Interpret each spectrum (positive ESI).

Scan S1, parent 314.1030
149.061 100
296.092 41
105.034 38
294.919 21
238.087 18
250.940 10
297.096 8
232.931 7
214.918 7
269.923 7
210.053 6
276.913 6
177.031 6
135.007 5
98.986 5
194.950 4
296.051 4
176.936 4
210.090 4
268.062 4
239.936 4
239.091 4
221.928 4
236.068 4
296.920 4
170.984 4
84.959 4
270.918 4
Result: C17H16NO5+; most likely C17H15NO5 as [M+H]+. No structure assigned. Estimated probability 0.76. Elutes at 1.9 min.
Assigned peaks: 296.092: C17H14NO4+ (H2O lost) | 268.062: C15H10NO4+ (C2H6O lost) | 238.087: C15H12NO2+ (C2H4O3 lost) | 149.061: C9H9O2+ | 105.034: C7H5O+

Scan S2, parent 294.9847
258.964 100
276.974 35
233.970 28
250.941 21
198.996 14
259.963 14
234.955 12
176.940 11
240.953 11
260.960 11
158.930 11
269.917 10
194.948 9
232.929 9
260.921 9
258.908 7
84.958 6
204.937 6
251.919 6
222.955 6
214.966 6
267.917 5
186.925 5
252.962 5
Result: Reads as inorganic or metal-containing ion. Estimated probability 0.80. Elutes at 1.0 min.

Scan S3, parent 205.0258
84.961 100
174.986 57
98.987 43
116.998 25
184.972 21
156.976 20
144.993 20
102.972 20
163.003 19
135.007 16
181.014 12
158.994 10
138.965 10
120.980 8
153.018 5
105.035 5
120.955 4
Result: Best ion formula, uncertain: C9H10KO3+. This ion alone may not settle the call. Much of the strong signal is not assigned to this ion. Elutes at 1.3 min.

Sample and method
Source: Homo sapiens
Mass spectrometer: impact
Sample: run type: standard; method: C18 RP-UHPLC, positive mode, Bruker Maxis Impact
Dataset: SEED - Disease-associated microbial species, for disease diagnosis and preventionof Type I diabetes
